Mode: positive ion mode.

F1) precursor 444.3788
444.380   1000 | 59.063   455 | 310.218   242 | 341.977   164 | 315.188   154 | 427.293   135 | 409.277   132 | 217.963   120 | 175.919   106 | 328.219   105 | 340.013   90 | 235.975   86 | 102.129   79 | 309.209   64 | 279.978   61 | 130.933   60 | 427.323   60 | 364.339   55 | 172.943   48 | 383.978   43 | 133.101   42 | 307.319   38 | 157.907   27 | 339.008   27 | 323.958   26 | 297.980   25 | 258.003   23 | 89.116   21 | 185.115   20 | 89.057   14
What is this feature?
Low-mass fragments fit 133.101 C10H13+, 102.129 C6H16N+. No confident formula. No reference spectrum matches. RT 3.4 min.

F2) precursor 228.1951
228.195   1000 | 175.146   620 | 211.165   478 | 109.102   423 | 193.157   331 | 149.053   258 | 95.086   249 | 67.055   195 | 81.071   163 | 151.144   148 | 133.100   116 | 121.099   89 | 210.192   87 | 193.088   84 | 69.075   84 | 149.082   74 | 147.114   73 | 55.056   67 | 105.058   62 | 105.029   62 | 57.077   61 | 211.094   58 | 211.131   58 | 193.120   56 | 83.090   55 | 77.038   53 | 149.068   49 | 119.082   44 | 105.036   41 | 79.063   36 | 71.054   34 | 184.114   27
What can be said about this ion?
Ion formula C13H26NO2+; adduct and structure open. A better scan would help confirm this. RT 4.9 min.

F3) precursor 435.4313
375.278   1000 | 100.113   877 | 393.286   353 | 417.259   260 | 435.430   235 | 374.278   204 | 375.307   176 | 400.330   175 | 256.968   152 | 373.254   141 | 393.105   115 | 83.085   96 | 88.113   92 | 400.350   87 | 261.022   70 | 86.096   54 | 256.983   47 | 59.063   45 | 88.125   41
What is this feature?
Low-mass fragments fit 88.113 C5H14N+, 86.096 C5H12N+, 83.085 C6H11+. No confident formula. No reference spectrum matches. RT 3.9 min.

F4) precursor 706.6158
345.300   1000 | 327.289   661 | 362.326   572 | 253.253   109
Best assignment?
Ion formula probably C40H84NO8+. Another ion of the same compound would help confirm this. RT 3.3 min.
Peak formulas, by exact mass: 253.253 C17H33O+; 327.289 C20H39O3+; 345.300 C20H41O4+; 362.326 C20H44NO4+

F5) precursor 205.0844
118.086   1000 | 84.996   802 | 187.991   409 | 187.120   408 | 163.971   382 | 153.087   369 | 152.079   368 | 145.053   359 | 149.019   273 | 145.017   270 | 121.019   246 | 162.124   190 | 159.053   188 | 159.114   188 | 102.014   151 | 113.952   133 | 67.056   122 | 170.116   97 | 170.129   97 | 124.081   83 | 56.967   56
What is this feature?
Ion formula probably C12H13O3+. This spectrum alone may not be enough to confirm it. Much of the strong signal is not assigned to this ion. RT 4.8 min.

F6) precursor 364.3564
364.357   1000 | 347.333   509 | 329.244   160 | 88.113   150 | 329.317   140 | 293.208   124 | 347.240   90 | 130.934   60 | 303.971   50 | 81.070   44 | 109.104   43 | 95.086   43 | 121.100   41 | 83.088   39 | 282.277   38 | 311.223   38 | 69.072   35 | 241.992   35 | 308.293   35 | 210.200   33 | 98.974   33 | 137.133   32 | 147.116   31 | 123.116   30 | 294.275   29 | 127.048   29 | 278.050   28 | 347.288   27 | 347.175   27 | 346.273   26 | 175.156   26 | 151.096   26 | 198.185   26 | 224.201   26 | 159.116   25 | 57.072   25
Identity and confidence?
Low-mass fragments fit 147.116 C11H15+, 137.133 C10H17+, 123.116 C9H15+, 95.086 C7H11+, 81.070 C6H9+. No confident formula. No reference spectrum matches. RT 4.8 min.

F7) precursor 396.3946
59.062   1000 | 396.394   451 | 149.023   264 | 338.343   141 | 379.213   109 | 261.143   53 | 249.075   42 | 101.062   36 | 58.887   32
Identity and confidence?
Ion formula probably C24H50N3O+. Another ion of the same compound would help confirm this. Much of the strong signal is not assigned to this ion. RT 4.5 min.

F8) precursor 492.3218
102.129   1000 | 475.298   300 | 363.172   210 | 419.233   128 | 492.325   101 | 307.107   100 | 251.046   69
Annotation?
Losses from the precursor: NH3 to 475.298. Tentative formulas, best first: C30H42N3O3+ 0.72. If C30H42N3O3+: fragments: 475.298 C30H39N2O3+, 419.233 C26H31N2O3+, 363.172 C22H23N2O3+, 307.107 C18H15N2O3+, 102.129 C6H16N+. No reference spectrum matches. RT 4.4 min.

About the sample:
Run details: material: lipid standards; run type: standard; method: reversed phase LC-QTOF
Project: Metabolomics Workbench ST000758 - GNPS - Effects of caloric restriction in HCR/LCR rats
